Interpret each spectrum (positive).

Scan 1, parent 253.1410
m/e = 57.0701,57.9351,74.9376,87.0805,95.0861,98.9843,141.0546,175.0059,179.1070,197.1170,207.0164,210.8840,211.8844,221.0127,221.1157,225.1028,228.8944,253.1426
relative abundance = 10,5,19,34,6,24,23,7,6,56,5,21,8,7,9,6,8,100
label = C4H9+,-,-,C5H11O+,C7H11+,-,C7H9O3+,-,C11H15O2+ loss of CH7NaO2,C11H17O3+ loss of CH5NaO,-,-,-,-,C11H18NaO3+ loss of CH4O,-,-,C12H22NaO4+ (precursor)
ID: Tentative composition C12H22NaO4+. The spectrum may be mixed. Retention 17.1 min. CE 32.
Ranked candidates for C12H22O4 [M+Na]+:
Dodecanedioic acid, O=C(O)CCCCCCCCCCC(=O)O, p=39%
none of these, p=61%

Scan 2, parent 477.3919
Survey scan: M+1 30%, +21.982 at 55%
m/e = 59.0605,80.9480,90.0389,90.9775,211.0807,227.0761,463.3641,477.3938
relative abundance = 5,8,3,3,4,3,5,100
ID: Tentative composition C30H53O4+. This scan alone may not settle the call. Retention 17.2 min. CE 32.

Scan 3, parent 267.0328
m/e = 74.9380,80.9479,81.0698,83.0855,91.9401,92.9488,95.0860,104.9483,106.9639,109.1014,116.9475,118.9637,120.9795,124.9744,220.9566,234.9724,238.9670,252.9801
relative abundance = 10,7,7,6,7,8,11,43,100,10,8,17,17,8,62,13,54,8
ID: Reads as inorganic or metal-containing ion. The spectrum may be mixed. Retention 17.2 min. CE 32.

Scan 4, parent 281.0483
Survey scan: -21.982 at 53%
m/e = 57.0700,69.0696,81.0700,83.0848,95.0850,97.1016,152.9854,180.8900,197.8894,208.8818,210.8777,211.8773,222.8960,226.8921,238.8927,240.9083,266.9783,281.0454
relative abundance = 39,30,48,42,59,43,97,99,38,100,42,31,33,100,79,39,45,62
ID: Reads as inorganic or metal-containing ion. Retention 17.2 min. CE 32.

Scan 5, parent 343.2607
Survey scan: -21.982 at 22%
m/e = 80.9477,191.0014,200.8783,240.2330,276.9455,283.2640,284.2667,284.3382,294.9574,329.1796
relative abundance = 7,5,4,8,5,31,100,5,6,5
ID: Tentative composition C21H36NaO2+. This ion alone may not settle the call. Retention 17.2 min. CE 32.

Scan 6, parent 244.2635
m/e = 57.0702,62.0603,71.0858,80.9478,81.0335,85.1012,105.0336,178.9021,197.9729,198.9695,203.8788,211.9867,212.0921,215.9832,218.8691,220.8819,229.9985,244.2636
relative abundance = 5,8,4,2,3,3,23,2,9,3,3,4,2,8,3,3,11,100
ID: Likely formula C15H33NO ([M+H]+, ion C15H34NO+). The spectrum may be mixed. Retention 17.2 min. CE 32.

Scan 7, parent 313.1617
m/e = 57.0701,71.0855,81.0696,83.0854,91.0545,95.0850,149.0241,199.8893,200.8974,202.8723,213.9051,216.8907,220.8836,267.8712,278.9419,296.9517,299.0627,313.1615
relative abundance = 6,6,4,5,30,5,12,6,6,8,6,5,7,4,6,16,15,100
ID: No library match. Formula: undetermined. By mass alone: 91.0545 C7H7+, 83.0854 C6H11+, 81.0696 C6H9+, 71.0855 C5H11+, 57.0701 C4H9+. The spectrum may be mixed. Retention 17.2 min. CE 32.

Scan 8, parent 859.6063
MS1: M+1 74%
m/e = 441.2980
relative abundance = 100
label = C26H42NaO4+
ID: Tentative composition C52H84NaO8+. Likely class: Benzene and substituted derivatives. Retention 17.2 min. CE 32.

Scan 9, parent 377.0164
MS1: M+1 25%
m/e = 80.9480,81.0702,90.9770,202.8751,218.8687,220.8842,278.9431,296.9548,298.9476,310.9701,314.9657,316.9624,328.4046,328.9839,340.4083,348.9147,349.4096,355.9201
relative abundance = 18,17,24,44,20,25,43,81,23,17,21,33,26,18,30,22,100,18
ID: Reads as inorganic or metal-containing ion. This scan alone may not settle the call. Retention 17.2 min. CE 32.

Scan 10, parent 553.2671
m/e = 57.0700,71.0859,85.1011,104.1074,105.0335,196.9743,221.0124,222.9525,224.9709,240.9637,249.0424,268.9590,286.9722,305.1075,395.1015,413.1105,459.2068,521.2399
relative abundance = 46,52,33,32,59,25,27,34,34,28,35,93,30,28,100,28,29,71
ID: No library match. Formula: undetermined. Mass differences fit CH4O to 521.2399. By mass alone: 104.1074 C5H14NO+, 85.1011 C6H13+, 71.0859 C5H11+, 57.0700 C4H9+. The spectrum may be mixed. Retention 17.2 min. CE 32.

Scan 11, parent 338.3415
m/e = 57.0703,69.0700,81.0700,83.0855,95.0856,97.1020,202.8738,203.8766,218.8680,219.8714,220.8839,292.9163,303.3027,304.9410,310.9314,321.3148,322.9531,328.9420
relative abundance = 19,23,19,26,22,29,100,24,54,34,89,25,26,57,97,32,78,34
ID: Tentative composition C22H44NO+. Much of the strong signal is not assigned to this ion. The spectrum may be mixed. Retention 17.2 min. CE 32.

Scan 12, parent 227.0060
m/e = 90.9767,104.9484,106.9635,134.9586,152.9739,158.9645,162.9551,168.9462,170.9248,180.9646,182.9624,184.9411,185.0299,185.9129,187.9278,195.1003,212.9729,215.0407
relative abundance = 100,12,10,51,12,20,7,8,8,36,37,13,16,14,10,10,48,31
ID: Reads as inorganic or metal-containing ion. The spectrum may be mixed. Retention 17.2 min. CE 32.

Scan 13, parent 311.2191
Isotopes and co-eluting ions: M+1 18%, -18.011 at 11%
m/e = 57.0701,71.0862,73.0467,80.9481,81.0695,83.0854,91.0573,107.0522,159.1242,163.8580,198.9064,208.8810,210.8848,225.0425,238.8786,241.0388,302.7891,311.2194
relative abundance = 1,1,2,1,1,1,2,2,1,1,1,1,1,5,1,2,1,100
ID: Probably not a sample metabolite as such: magnesium adduct ion, MgC18H32ONa+. Retention 17.2 min. CE 32.

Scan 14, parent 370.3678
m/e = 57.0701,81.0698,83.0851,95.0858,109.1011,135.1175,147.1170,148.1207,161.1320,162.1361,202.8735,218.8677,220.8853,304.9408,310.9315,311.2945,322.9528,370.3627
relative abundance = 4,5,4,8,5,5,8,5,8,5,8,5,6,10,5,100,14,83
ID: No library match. Ranked ion formulas (unconfirmed): C23H48NO2+ (score 0.60, explains 57%). Top candidate: [M+H]+ of C23H47NO2. Assuming C23H48NO2+: fragments: 311.2945 C20H39O2+, 161.1320 C12H17+, 147.1170 C11H15+, 135.1175 C10H15+, 109.1011 C8H13+, 95.0858 C7H11+, 83.0851 C6H11+, 81.0698 C6H9+, 57.0701 C4H9+. Mass differences fit C3H9N to 311.2945. The spectrum may be mixed. Retention 17.2 min. CE 32.

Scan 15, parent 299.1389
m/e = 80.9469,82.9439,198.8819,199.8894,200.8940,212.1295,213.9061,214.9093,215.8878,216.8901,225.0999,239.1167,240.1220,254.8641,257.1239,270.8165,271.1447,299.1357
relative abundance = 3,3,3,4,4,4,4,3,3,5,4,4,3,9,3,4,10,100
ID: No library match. Formula: undetermined. Mass differences fit CO to 271.1447, C2H4O2 to 239.1167. The spectrum may be mixed. Retention 17.2 min. CE 32.

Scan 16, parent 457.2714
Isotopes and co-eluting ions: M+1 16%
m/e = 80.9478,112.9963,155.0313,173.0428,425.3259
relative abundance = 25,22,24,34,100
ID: Ion formula C26H42KO4+; adduct and structure open. This ion alone may not settle the call. Retention 17.2 min. CE 32.

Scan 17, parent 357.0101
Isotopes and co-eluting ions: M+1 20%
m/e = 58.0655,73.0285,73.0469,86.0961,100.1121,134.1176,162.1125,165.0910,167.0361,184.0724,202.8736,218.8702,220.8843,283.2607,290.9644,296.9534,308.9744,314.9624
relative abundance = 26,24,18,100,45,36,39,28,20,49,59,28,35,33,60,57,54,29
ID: Reads as inorganic or metal-containing ion. Retention 17.2 min. CE 32.

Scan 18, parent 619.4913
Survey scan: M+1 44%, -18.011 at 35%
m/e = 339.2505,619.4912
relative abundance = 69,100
label = C18H36NaO4+,C36H68NaO6+ (precursor)
ID: Tentative composition C36H68NaO6+. Retention 17.2 min. CE 32.

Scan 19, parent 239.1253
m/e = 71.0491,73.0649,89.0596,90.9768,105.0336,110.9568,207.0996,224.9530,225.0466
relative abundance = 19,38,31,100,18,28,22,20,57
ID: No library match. Formula: undetermined. By mass alone: 89.0596 C4H9O2+, 73.0649 C4H9O+, 71.0491 C4H7O+. The spectrum may be mixed. Retention 17.2 min. CE 32.

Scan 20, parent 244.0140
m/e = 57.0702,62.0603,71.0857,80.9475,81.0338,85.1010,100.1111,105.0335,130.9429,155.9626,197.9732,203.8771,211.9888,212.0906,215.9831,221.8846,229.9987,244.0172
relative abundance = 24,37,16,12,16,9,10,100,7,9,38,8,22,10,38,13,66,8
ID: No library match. Formula: undetermined. Mass differences fit C2H4 to 215.9831, C2H6O to 197.9732. By mass alone: 81.0338 C5H5O+, 62.0603 C2H8NO+. The spectrum may be mixed. Retention 17.2 min. CE 32.

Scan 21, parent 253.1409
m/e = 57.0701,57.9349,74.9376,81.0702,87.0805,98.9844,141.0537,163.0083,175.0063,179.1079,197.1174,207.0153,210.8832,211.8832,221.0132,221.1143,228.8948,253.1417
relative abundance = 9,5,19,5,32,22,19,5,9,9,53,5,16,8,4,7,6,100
label = C4H9+,-,-,C6H9+,C5H11O+,-,-,-,-,-,C11H17O3+ loss of CH5NaO,-,-,-,-,C11H18NaO3+ loss of CH4O,-,C12H22NaO4+ (precursor)
ID: Tentative composition C12H22NaO4+. The call may need more than this one scan. The spectrum may be mixed. Retention 17.2 min. CE 32.

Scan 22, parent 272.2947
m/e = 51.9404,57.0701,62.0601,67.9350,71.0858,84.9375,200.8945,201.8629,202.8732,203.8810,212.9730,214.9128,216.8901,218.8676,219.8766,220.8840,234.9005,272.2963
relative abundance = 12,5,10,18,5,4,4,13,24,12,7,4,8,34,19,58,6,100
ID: Reads as inorganic or metal-containing ion. The spectrum may be mixed. Retention 17.2 min. CE 32.

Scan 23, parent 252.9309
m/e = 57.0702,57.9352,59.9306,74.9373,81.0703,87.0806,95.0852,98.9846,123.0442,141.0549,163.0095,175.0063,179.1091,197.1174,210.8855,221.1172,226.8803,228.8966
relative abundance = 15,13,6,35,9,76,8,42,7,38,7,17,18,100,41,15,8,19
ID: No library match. Formula: undetermined. The spectrum may be mixed. Retention 17.2 min. CE 32.

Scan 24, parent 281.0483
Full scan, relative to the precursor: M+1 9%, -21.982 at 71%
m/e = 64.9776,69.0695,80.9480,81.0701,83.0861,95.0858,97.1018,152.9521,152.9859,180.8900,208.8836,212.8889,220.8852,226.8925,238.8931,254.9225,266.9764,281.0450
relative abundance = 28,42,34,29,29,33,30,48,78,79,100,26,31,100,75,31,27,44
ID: Reads as inorganic or metal-containing ion. Retention 17.2 min. CE 32.

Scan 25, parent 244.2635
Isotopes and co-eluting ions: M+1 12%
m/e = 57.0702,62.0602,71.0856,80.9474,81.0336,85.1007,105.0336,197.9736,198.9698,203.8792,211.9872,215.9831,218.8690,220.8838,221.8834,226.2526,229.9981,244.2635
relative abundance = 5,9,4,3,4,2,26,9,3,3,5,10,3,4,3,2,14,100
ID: Likely formula C15H33NO ([M+H]+, ion C15H34NO+). Retention 17.2 min. CE 32.

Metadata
Organism or sample type: Homo sapiens
Mass spectrometer: Thermo Q Exactive HF-X Orbitrap
Preparation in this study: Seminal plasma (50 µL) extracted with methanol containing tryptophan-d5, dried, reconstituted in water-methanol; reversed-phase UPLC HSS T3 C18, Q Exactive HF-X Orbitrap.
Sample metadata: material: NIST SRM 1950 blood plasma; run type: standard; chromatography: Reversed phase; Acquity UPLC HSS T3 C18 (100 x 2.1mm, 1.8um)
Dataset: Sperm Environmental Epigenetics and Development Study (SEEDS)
